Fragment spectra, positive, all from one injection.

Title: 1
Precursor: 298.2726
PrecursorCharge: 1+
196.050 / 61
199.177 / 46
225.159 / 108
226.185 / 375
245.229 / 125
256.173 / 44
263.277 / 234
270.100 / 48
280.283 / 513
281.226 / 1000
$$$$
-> Ion formula probably C18H36NO2+. Some main peaks are unassigned, so the spectrum may be mixed. Retention 10.9 min.

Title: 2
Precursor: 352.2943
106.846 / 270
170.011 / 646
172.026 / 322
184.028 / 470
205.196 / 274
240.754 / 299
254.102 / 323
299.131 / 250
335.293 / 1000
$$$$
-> Ion formula probably C20H38N3O2+. This scan alone may not settle the call. Retention 11.0 min.

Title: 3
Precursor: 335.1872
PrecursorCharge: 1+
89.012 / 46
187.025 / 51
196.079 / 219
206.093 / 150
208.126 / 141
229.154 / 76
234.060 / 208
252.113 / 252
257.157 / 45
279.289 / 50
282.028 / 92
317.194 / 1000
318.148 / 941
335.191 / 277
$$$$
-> Composition C19H28ClN2O+; not identified further. This scan alone may not settle the call. Retention 11.1 min.

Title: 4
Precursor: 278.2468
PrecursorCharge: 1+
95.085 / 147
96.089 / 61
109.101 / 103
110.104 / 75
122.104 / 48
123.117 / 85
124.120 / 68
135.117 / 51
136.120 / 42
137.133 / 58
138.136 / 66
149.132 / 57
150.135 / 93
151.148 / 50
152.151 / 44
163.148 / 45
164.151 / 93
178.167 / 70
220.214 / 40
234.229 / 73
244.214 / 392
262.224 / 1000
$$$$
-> Composition C18H32NO+; not identified further. This scan alone may not settle the call. Some main peaks are unassigned, so the spectrum may be mixed. Retention 11.2 min.

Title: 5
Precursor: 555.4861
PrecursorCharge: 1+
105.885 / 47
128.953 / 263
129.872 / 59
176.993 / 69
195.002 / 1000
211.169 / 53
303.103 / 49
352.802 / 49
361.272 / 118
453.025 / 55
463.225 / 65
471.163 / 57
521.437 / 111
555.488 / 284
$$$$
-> Ion formula probably C36H63N2O2+. Another ion of the same compound would help confirm this. Some main peaks are unassigned, so the spectrum may be mixed. Retention 11.4 min.

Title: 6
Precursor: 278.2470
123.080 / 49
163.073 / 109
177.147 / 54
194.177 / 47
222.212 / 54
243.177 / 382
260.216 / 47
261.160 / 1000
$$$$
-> Composition C18H32NO+; not identified further. This scan alone may not settle the call. Some main peaks are unassigned, so the spectrum may be mixed. Retention 11.4 min.

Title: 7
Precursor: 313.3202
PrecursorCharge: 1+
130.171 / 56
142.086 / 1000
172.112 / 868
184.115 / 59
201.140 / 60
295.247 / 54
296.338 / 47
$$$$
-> Composition C19H41N2O+; not identified further. This scan alone may not settle the call. Retention 11.5 min.

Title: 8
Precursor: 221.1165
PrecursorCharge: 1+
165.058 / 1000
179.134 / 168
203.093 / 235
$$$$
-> Composition C13H17O3+; not identified further. This scan alone may not settle the call. Some main peaks are unassigned, so the spectrum may be mixed. Retention 11.8 min.

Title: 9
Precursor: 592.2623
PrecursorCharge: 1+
110.021 / 49 C3H5NNaO2+
120.966 / 208
207.998 / 1000 C3H8NNaO6P+
385.273 / 285 C25H37O3+
407.255 / 115
487.210 / 156
505.230 / 158 C25H39NaO7P+ (loss of C3H5NO2)
$$$$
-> Likely the lipid LPS 22:6 (C28H44NO9P, [M+Na]+). Retention 11.8 min.

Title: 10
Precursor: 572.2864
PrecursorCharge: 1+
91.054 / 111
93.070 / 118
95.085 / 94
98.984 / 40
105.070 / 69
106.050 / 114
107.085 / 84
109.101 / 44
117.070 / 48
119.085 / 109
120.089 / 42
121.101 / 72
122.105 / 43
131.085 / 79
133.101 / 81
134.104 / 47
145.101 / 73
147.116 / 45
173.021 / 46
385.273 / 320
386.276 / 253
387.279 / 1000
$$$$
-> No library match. No confident formula. Fragments with one fitting formula: 145.101 C11H13+, 133.101 C10H13+, 131.085 C10H11+, 121.101 C9H13+, 119.085 C9H11+, 107.085 C8H11+, 106.050 C3H8NO3+, 105.070 C8H9+, 95.085 C7H11+, 93.070 C7H9+, 91.054 C7H7+. Retention 11.8 min.

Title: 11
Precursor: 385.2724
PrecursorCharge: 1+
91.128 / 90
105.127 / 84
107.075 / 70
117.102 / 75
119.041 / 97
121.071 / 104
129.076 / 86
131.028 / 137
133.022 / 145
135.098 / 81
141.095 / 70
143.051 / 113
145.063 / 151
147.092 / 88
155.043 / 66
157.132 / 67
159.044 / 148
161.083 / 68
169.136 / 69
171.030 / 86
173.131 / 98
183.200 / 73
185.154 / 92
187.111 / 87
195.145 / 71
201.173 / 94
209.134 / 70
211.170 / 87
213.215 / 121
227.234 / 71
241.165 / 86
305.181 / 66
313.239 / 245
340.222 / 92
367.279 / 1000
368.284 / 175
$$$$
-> Ion formula probably C25H37O3+. Some main peaks are unassigned, so the spectrum may be mixed. Retention 11.9 min.

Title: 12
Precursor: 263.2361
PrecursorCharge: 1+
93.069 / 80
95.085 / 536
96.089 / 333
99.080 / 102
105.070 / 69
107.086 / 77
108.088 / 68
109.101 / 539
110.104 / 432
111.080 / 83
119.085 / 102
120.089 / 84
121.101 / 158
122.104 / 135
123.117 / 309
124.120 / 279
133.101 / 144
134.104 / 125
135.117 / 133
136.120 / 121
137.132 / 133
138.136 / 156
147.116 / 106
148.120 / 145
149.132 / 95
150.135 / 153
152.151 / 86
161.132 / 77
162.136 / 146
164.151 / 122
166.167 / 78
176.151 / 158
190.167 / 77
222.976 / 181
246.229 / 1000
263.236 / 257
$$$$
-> Composition C18H31O+; not identified further. Some main peaks are unassigned, so the spectrum may be mixed. Retention 12.0 min.

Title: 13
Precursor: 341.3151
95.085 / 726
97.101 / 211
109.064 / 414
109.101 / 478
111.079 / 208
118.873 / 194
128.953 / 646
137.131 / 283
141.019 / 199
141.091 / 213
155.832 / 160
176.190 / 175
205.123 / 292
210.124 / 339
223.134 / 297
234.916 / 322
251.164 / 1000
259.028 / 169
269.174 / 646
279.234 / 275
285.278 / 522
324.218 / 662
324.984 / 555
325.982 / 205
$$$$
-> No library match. No confident formula. Fragments with one fitting formula: 141.091 C8H13O2+, 109.101 C8H13+, 97.101 C7H13+, 95.085 C7H11+. Retention 12.1 min.

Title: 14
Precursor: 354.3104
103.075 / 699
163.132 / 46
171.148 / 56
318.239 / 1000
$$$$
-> Likely siloxane background ion. This scan alone may not settle the call. Retention 12.1 min.

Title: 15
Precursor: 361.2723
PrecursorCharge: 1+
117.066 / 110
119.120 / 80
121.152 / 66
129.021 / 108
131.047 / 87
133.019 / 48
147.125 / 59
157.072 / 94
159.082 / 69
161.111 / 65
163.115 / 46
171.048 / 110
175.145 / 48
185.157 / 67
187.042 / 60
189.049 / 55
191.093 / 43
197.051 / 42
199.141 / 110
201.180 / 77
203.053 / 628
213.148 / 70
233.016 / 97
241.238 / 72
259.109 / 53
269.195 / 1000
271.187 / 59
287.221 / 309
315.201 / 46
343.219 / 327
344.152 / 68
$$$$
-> Ion formula probably C23H37O3+. This scan alone may not settle the call. Some main peaks are unassigned, so the spectrum may be mixed. Retention 12.1 min.

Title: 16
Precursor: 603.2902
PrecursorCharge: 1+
91.053 / 56 C7H7+
93.070 / 56 C7H9+
95.085 / 250 C7H11+
97.101 / 115 C7H13+
98.984 / 113 H4O4P+
109.101 / 173 C8H13+
111.117 / 47 C8H15+
119.085 / 71 C9H11+
121.101 / 164 C9H13+
123.117 / 76 C9H15+
133.101 / 79 C10H13+
135.117 / 218 C10H15+
147.115 / 49
149.132 / 142 C11H17+
155.010 / 612 C3H8O5P+
163.147 / 91 C12H19+
173.132 / 47 C13H17+
175.148 / 98 C13H19+
185.131 / 47 C14H17+
189.164 / 167 C14H21+
191.179 / 46 C14H23+
203.179 / 200 C15H23+
208.926 / 47
229.023 / 41
243.026 / 62 C6H12O8P+
245.224 / 55
259.241 / 128 C19H31+
265.251 / 100 C18H33O+
269.226 / 588 C20H29+
287.237 / 1000 C20H31O+
317.063 / 132 C9H18O10P+
361.273 / 330 C23H37O3+
424.438 / 44
441.238 / 215 C23H38O6P+ (loss of C6H10O5)
$$$$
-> Ion formula probably C29H48O11P+. Retention 12.2 min.

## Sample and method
Organism or sample type: Mus musculus
Mass spectrometer: LTQ Orbitrap Velos
Run details: method: LC-MS/MS lipidomics, positive mode, C18 150 mm; strain: C57BL/6J; extract: MPLEx chloroform/methanol, lipid phase; time: 2 days; material: brain cortex; treatment: mock (PBS)
Data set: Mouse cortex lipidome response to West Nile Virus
Tags: omics, lipidomics, WNV
